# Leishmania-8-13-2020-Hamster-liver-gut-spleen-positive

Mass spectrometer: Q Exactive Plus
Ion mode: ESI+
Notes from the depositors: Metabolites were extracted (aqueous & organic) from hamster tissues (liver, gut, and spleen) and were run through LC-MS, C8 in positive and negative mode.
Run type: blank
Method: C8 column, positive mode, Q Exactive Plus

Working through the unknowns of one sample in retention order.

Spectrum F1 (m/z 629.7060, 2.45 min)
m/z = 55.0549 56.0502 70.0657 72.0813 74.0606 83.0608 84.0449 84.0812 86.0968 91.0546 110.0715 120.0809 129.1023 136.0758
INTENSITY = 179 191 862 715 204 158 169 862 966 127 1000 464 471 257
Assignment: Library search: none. Formula: undetermined. Small ions: 120.0809 C8H10N+, 110.0715 C5H8N3+, 91.0546 C7H7+, 86.0968 C5H12N+, 84.0812 C5H10N+, 84.0449 C4H6NO+, 83.0608 C4H7N2+, 74.0606 C3H8NO+, 72.0813 C4H10N+, 70.0657 C4H8N+, 56.0502 C3H6N+, 55.0549 C4H7+. Often a marker: 120.0809 (phenylalanine immonium), 110.0715 (histidine immonium), 86.0968 (leucine or isoleucine immonium); isomers are possible.

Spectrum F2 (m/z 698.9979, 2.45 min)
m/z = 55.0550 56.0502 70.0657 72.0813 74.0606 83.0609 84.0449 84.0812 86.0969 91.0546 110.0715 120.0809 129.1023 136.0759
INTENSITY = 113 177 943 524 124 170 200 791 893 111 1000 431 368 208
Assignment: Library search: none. Formula: undetermined. Small ions: 120.0809 C8H10N+, 110.0715 C5H8N3+, 91.0546 C7H7+, 86.0969 C5H12N+, 84.0812 C5H10N+, 84.0449 C4H6NO+, 83.0609 C4H7N2+, 74.0606 C3H8NO+, 72.0813 C4H10N+, 70.0657 C4H8N+, 56.0502 C3H6N+, 55.0550 C4H7+. Often a marker: 120.0809 (phenylalanine immonium), 110.0715 (histidine immonium), 86.0969 (leucine or isoleucine immonium); isomers are possible.

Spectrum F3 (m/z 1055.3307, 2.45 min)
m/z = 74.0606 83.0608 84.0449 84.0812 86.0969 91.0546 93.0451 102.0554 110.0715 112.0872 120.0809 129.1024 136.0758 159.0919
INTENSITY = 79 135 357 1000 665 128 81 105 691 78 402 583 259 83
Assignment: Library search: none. Formula: undetermined. Small ions: 159.0919 C10H11N2+, 120.0809 C8H10N+, 112.0872 C5H10N3+, 110.0715 C5H8N3+, 102.0554 C4H8NO2+, 93.0451 C5H5N2+, 91.0546 C7H7+, 86.0969 C5H12N+, 84.0812 C5H10N+, 84.0449 C4H6NO+, 83.0608 C4H7N2+, 74.0606 C3H8NO+. Often a marker: 120.0809 (phenylalanine immonium), 110.0715 (histidine immonium), 86.0969 (leucine or isoleucine immonium); isomers are possible.

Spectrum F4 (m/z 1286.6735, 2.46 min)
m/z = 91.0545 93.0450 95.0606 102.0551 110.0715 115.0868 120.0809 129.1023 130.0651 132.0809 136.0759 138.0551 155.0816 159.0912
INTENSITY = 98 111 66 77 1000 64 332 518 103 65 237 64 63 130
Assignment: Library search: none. Formula: undetermined. Small ions: 132.0809 C9H10N+, 130.0651 C9H8N+, 120.0809 C8H10N+, 115.0868 C5H11N2O+, 110.0715 C5H8N3+, 102.0551 C4H8NO2+, 95.0606 C5H7N2+, 93.0450 C5H5N2+, 91.0545 C7H7+. Often a marker: 120.0809 (phenylalanine immonium), 110.0715 (histidine immonium); isomers are possible.

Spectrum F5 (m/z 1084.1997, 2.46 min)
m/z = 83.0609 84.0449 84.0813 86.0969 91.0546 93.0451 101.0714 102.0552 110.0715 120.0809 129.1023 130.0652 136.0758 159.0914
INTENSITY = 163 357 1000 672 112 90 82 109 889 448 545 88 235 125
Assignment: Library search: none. Formula: undetermined. Small ions: 159.0914 C10H11N2+, 130.0652 C9H8N+, 120.0809 C8H10N+, 110.0715 C5H8N3+, 102.0552 C4H8NO2+, 101.0714 C4H9N2O+, 93.0451 C5H5N2+, 91.0546 C7H7+, 86.0969 C5H12N+, 84.0813 C5H10N+, 84.0449 C4H6NO+, 83.0609 C4H7N2+. Often a marker: 120.0809 (phenylalanine immonium), 110.0715 (histidine immonium), 86.0969 (leucine or isoleucine immonium); isomers are possible.

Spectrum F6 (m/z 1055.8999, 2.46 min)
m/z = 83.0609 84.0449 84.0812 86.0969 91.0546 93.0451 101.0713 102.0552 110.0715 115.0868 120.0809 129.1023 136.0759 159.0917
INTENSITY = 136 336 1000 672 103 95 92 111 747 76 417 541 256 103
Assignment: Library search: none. Formula: undetermined. Small ions: 159.0917 C10H11N2+, 120.0809 C8H10N+, 115.0868 C5H11N2O+, 110.0715 C5H8N3+, 102.0552 C4H8NO2+, 101.0713 C4H9N2O+, 93.0451 C5H5N2+, 91.0546 C7H7+, 86.0969 C5H12N+, 84.0812 C5H10N+, 84.0449 C4H6NO+, 83.0609 C4H7N2+. Often a marker: 120.0809 (phenylalanine immonium), 110.0715 (histidine immonium), 86.0969 (leucine or isoleucine immonium); isomers are possible.

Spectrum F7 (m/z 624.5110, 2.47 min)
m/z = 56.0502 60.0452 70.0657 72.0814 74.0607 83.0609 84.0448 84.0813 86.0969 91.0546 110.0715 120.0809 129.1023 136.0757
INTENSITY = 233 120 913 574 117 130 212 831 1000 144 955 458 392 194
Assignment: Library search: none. Formula: undetermined. Small ions: 120.0809 C8H10N+, 110.0715 C5H8N3+, 91.0546 C7H7+, 86.0969 C5H12N+, 84.0813 C5H10N+, 84.0448 C4H6NO+, 83.0609 C4H7N2+, 74.0607 C3H8NO+, 72.0814 C4H10N+, 70.0657 C4H8N+, 60.0452 C2H6NO+, 56.0502 C3H6N+. Often a marker: 120.0809 (phenylalanine immonium), 110.0715 (histidine immonium), 86.0969 (leucine or isoleucine immonium); isomers are possible.

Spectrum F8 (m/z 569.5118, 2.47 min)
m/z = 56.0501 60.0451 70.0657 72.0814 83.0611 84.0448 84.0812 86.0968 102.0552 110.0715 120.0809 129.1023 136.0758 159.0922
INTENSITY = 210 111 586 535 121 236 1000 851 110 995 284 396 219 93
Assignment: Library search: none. Formula: undetermined. Small ions: 159.0922 C10H11N2+, 120.0809 C8H10N+, 110.0715 C5H8N3+, 102.0552 C4H8NO2+, 86.0968 C5H12N+, 84.0812 C5H10N+, 84.0448 C4H6NO+, 83.0611 C4H7N2+, 72.0814 C4H10N+, 70.0657 C4H8N+, 60.0451 C2H6NO+, 56.0501 C3H6N+. Often a marker: 120.0809 (phenylalanine immonium), 110.0715 (histidine immonium), 86.0968 (leucine or isoleucine immonium); isomers are possible.

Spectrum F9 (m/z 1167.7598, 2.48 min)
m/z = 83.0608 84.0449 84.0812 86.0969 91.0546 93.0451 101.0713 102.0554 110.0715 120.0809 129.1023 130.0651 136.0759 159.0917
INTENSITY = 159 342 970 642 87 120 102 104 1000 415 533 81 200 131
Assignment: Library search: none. Formula: undetermined. Small ions: 159.0917 C10H11N2+, 130.0651 C9H8N+, 120.0809 C8H10N+, 110.0715 C5H8N3+, 102.0554 C4H8NO2+, 101.0713 C4H9N2O+, 93.0451 C5H5N2+, 91.0546 C7H7+, 86.0969 C5H12N+, 84.0812 C5H10N+, 84.0449 C4H6NO+, 83.0608 C4H7N2+. Often a marker: 120.0809 (phenylalanine immonium), 110.0715 (histidine immonium), 86.0969 (leucine or isoleucine immonium); isomers are possible.

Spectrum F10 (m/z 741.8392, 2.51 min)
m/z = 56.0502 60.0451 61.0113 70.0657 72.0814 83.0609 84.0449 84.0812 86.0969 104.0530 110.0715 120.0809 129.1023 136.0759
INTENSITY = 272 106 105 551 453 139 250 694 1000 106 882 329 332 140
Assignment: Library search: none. Formula: undetermined. Small ions: 120.0809 C8H10N+, 110.0715 C5H8N3+, 86.0969 C5H12N+, 84.0812 C5H10N+, 84.0449 C4H6NO+, 83.0609 C4H7N2+, 72.0814 C4H10N+, 70.0657 C4H8N+, 60.0451 C2H6NO+, 56.0502 C3H6N+. Often a marker: 120.0809 (phenylalanine immonium), 110.0715 (histidine immonium), 86.0969 (leucine or isoleucine immonium); isomers are possible.

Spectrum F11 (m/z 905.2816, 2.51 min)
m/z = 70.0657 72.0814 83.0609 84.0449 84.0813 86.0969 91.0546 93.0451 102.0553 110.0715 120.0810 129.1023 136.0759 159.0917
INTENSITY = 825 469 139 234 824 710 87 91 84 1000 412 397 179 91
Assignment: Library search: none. Formula: undetermined. Small ions: 159.0917 C10H11N2+, 120.0810 C8H10N+, 110.0715 C5H8N3+, 102.0553 C4H8NO2+, 93.0451 C5H5N2+, 91.0546 C7H7+, 86.0969 C5H12N+, 84.0813 C5H10N+, 84.0449 C4H6NO+, 83.0609 C4H7N2+, 72.0814 C4H10N+, 70.0657 C4H8N+. Often a marker: 120.0810 (phenylalanine immonium), 110.0715 (histidine immonium), 86.0969 (leucine or isoleucine immonium); isomers are possible.

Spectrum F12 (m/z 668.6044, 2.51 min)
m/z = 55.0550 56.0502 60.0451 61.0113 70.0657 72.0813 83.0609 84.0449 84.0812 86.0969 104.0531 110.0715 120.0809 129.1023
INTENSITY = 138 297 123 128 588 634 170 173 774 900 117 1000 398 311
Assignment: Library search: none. Formula: undetermined. Small ions: 120.0809 C8H10N+, 110.0715 C5H8N3+, 86.0969 C5H12N+, 84.0812 C5H10N+, 84.0449 C4H6NO+, 83.0609 C4H7N2+, 72.0813 C4H10N+, 70.0657 C4H8N+, 60.0451 C2H6NO+, 56.0502 C3H6N+, 55.0550 C4H7+. Often a marker: 120.0809 (phenylalanine immonium), 110.0715 (histidine immonium), 86.0969 (leucine or isoleucine immonium); isomers are possible.

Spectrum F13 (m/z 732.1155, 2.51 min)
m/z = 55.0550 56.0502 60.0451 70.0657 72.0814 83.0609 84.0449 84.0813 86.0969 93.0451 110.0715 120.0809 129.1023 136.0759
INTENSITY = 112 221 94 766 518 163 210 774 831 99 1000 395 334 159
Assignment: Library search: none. Formula: undetermined. Small ions: 120.0809 C8H10N+, 110.0715 C5H8N3+, 93.0451 C5H5N2+, 86.0969 C5H12N+, 84.0813 C5H10N+, 84.0449 C4H6NO+, 83.0609 C4H7N2+, 72.0814 C4H10N+, 70.0657 C4H8N+, 60.0451 C2H6NO+, 56.0502 C3H6N+, 55.0550 C4H7+. Often a marker: 120.0809 (phenylalanine immonium), 110.0715 (histidine immonium), 86.0969 (leucine or isoleucine immonium); isomers are possible.

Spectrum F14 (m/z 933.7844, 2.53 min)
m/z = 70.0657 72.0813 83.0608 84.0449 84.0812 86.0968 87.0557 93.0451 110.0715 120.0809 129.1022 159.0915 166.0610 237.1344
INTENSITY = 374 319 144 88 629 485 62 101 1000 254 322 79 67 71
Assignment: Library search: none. Formula: undetermined. Small ions: 159.0915 C10H11N2+, 120.0809 C8H10N+, 110.0715 C5H8N3+, 93.0451 C5H5N2+, 87.0557 C3H7N2O+, 86.0968 C5H12N+, 84.0812 C5H10N+, 84.0449 C4H6NO+, 83.0608 C4H7N2+, 72.0813 C4H10N+, 70.0657 C4H8N+. Often a marker: 120.0809 (phenylalanine immonium), 110.0715 (histidine immonium), 86.0968 (leucine or isoleucine immonium); isomers are possible.

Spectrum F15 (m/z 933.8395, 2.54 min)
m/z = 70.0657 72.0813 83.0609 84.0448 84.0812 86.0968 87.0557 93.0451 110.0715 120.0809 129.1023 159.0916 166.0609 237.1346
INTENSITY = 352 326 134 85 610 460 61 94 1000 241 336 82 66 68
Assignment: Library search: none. Formula: undetermined. Small ions: 159.0916 C10H11N2+, 120.0809 C8H10N+, 110.0715 C5H8N3+, 93.0451 C5H5N2+, 87.0557 C3H7N2O+, 86.0968 C5H12N+, 84.0812 C5H10N+, 84.0448 C4H6NO+, 83.0609 C4H7N2+, 72.0813 C4H10N+, 70.0657 C4H8N+. Often a marker: 120.0809 (phenylalanine immonium), 110.0715 (histidine immonium), 86.0968 (leucine or isoleucine immonium); isomers are possible.

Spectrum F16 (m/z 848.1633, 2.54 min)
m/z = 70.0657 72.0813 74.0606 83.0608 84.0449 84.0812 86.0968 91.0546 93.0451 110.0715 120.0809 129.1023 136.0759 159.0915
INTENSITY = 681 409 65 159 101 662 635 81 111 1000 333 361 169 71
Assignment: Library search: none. Formula: undetermined. Small ions: 159.0915 C10H11N2+, 120.0809 C8H10N+, 110.0715 C5H8N3+, 93.0451 C5H5N2+, 91.0546 C7H7+, 86.0968 C5H12N+, 84.0812 C5H10N+, 84.0449 C4H6NO+, 83.0608 C4H7N2+, 74.0606 C3H8NO+, 72.0813 C4H10N+, 70.0657 C4H8N+. Often a marker: 120.0809 (phenylalanine immonium), 110.0715 (histidine immonium), 86.0968 (leucine or isoleucine immonium); isomers are possible.

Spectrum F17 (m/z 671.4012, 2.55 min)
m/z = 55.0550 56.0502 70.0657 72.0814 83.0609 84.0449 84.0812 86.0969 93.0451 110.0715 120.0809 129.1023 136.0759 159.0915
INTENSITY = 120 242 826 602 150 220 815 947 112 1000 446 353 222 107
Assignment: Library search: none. Formula: undetermined. Small ions: 159.0915 C10H11N2+, 120.0809 C8H10N+, 110.0715 C5H8N3+, 93.0451 C5H5N2+, 86.0969 C5H12N+, 84.0812 C5H10N+, 84.0449 C4H6NO+, 83.0609 C4H7N2+, 72.0814 C4H10N+, 70.0657 C4H8N+, 56.0502 C3H6N+, 55.0550 C4H7+. Often a marker: 120.0809 (phenylalanine immonium), 110.0715 (histidine immonium), 86.0969 (leucine or isoleucine immonium); isomers are possible.

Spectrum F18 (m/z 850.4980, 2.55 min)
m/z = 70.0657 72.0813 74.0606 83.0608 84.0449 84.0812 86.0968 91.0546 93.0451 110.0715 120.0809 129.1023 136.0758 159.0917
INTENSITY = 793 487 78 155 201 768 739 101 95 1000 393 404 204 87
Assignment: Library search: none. Formula: undetermined. Small ions: 159.0917 C10H11N2+, 120.0809 C8H10N+, 110.0715 C5H8N3+, 93.0451 C5H5N2+, 91.0546 C7H7+, 86.0968 C5H12N+, 84.0812 C5H10N+, 84.0449 C4H6NO+, 83.0608 C4H7N2+, 74.0606 C3H8NO+, 72.0813 C4H10N+, 70.0657 C4H8N+. Often a marker: 120.0809 (phenylalanine immonium), 110.0715 (histidine immonium), 86.0968 (leucine or isoleucine immonium); isomers are possible.

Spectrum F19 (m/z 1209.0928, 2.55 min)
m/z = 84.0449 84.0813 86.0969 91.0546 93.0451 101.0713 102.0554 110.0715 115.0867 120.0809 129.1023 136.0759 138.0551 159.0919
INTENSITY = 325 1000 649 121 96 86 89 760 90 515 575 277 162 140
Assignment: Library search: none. Formula: undetermined. Small ions: 159.0919 C10H11N2+, 120.0809 C8H10N+, 115.0867 C5H11N2O+, 110.0715 C5H8N3+, 102.0554 C4H8NO2+, 101.0713 C4H9N2O+, 93.0451 C5H5N2+, 91.0546 C7H7+, 86.0969 C5H12N+, 84.0813 C5H10N+, 84.0449 C4H6NO+. Often a marker: 120.0809 (phenylalanine immonium), 110.0715 (histidine immonium), 86.0969 (leucine or isoleucine immonium); isomers are possible.

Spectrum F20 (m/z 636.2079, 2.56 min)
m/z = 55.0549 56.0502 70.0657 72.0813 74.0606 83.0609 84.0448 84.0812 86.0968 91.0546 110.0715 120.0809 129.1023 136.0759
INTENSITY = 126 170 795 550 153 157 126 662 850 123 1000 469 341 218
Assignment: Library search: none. Candidate ion formulas, none certain: C21H38N3O19+ 0.10. Small ions: 120.0809 C8H10N+, 110.0715 C5H8N3+, 91.0546 C7H7+, 86.0968 C5H12N+, 84.0812 C5H10N+, 84.0448 C4H6NO+, 83.0609 C4H7N2+, 74.0606 C3H8NO+, 72.0813 C4H10N+, 70.0657 C4H8N+, 56.0502 C3H6N+, 55.0549 C4H7+. Often a marker: 120.0809 (phenylalanine immonium), 110.0715 (histidine immonium), 86.0968 (leucine or isoleucine immonium); isomers are possible.

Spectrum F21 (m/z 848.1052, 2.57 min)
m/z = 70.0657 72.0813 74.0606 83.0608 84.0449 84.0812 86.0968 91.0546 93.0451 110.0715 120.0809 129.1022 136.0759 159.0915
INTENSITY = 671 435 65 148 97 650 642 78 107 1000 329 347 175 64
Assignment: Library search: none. Formula: undetermined. Small ions: 159.0915 C10H11N2+, 120.0809 C8H10N+, 110.0715 C5H8N3+, 93.0451 C5H5N2+, 91.0546 C7H7+, 86.0968 C5H12N+, 84.0812 C5H10N+, 84.0449 C4H6NO+, 83.0608 C4H7N2+, 74.0606 C3H8NO+, 72.0813 C4H10N+, 70.0657 C4H8N+. Often a marker: 120.0809 (phenylalanine immonium), 110.0715 (histidine immonium), 86.0968 (leucine or isoleucine immonium); isomers are possible.

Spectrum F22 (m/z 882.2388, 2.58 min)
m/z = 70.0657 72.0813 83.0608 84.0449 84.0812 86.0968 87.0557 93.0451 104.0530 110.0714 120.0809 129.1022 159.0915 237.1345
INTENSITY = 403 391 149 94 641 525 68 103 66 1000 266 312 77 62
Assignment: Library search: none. Formula: undetermined. Small ions: 159.0915 C10H11N2+, 120.0809 C8H10N+, 110.0714 C5H8N3+, 93.0451 C5H5N2+, 87.0557 C3H7N2O+, 86.0968 C5H12N+, 84.0812 C5H10N+, 84.0449 C4H6NO+, 83.0608 C4H7N2+, 72.0813 C4H10N+, 70.0657 C4H8N+. Often a marker: 120.0809 (phenylalanine immonium), 110.0714 (histidine immonium), 86.0968 (leucine or isoleucine immonium); isomers are possible.

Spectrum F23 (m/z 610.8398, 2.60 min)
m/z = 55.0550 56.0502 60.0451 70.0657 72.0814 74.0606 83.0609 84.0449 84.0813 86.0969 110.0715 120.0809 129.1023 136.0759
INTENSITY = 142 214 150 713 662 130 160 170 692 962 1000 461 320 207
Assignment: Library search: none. Formula: undetermined. Small ions: 120.0809 C8H10N+, 110.0715 C5H8N3+, 86.0969 C5H12N+, 84.0813 C5H10N+, 84.0449 C4H6NO+, 83.0609 C4H7N2+, 74.0606 C3H8NO+, 72.0814 C4H10N+, 70.0657 C4H8N+, 60.0451 C2H6NO+, 56.0502 C3H6N+, 55.0550 C4H7+. Often a marker: 120.0809 (phenylalanine immonium), 110.0715 (histidine immonium), 86.0969 (leucine or isoleucine immonium); isomers are possible.

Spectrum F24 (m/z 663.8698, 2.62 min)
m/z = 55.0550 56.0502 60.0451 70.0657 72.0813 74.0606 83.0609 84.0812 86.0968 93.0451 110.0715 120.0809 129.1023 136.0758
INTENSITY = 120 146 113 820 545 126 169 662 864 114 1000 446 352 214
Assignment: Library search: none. Formula: undetermined. Small ions: 120.0809 C8H10N+, 110.0715 C5H8N3+, 93.0451 C5H5N2+, 86.0968 C5H12N+, 84.0812 C5H10N+, 83.0609 C4H7N2+, 74.0606 C3H8NO+, 72.0813 C4H10N+, 70.0657 C4H8N+, 60.0451 C2H6NO+, 56.0502 C3H6N+, 55.0550 C4H7+. Often a marker: 120.0809 (phenylalanine immonium), 110.0715 (histidine immonium), 86.0968 (leucine or isoleucine immonium); isomers are possible.

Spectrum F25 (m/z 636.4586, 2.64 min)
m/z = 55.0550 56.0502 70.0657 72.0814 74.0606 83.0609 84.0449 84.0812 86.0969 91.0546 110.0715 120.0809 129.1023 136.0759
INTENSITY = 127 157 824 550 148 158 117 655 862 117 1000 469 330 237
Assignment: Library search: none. Formula: undetermined. Small ions: 120.0809 C8H10N+, 110.0715 C5H8N3+, 91.0546 C7H7+, 86.0969 C5H12N+, 84.0812 C5H10N+, 84.0449 C4H6NO+, 83.0609 C4H7N2+, 74.0606 C3H8NO+, 72.0814 C4H10N+, 70.0657 C4H8N+, 56.0502 C3H6N+, 55.0550 C4H7+. Often a marker: 120.0809 (phenylalanine immonium), 110.0715 (histidine immonium), 86.0969 (leucine or isoleucine immonium); isomers are possible.

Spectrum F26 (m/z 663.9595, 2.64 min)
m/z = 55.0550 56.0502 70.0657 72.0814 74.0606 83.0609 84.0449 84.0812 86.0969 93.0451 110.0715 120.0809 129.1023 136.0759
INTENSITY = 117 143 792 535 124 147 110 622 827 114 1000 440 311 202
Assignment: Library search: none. Formula: undetermined. Small ions: 120.0809 C8H10N+, 110.0715 C5H8N3+, 93.0451 C5H5N2+, 86.0969 C5H12N+, 84.0812 C5H10N+, 84.0449 C4H6NO+, 83.0609 C4H7N2+, 74.0606 C3H8NO+, 72.0814 C4H10N+, 70.0657 C4H8N+, 56.0502 C3H6N+, 55.0550 C4H7+. Often a marker: 120.0809 (phenylalanine immonium), 110.0715 (histidine immonium), 86.0969 (leucine or isoleucine immonium); isomers are possible.

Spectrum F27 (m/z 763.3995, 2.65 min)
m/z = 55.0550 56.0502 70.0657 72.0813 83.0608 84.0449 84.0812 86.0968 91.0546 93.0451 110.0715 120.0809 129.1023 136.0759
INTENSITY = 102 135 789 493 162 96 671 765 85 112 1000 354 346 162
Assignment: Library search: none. Formula: undetermined. Small ions: 120.0809 C8H10N+, 110.0715 C5H8N3+, 93.0451 C5H5N2+, 91.0546 C7H7+, 86.0968 C5H12N+, 84.0812 C5H10N+, 84.0449 C4H6NO+, 83.0608 C4H7N2+, 72.0813 C4H10N+, 70.0657 C4H8N+, 56.0502 C3H6N+, 55.0550 C4H7+. Often a marker: 120.0809 (phenylalanine immonium), 110.0715 (histidine immonium), 86.0968 (leucine or isoleucine immonium); isomers are possible.

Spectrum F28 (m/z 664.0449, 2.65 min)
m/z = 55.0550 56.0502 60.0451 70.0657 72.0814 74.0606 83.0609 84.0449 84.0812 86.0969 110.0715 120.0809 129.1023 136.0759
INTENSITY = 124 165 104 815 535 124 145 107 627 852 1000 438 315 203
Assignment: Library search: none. Formula: undetermined. Small ions: 120.0809 C8H10N+, 110.0715 C5H8N3+, 86.0969 C5H12N+, 84.0812 C5H10N+, 84.0449 C4H6NO+, 83.0609 C4H7N2+, 74.0606 C3H8NO+, 72.0814 C4H10N+, 70.0657 C4H8N+, 60.0451 C2H6NO+, 56.0502 C3H6N+, 55.0550 C4H7+. Often a marker: 120.0809 (phenylalanine immonium), 110.0715 (histidine immonium), 86.0969 (leucine or isoleucine immonium); isomers are possible.

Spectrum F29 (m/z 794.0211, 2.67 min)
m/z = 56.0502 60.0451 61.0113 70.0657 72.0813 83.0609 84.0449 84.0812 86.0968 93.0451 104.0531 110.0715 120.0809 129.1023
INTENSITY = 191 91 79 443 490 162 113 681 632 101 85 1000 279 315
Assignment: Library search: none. Formula: undetermined. Small ions: 120.0809 C8H10N+, 110.0715 C5H8N3+, 93.0451 C5H5N2+, 86.0968 C5H12N+, 84.0812 C5H10N+, 84.0449 C4H6NO+, 83.0609 C4H7N2+, 72.0813 C4H10N+, 70.0657 C4H8N+, 60.0451 C2H6NO+, 56.0502 C3H6N+. Often a marker: 120.0809 (phenylalanine immonium), 110.0715 (histidine immonium), 86.0968 (leucine or isoleucine immonium); isomers are possible.
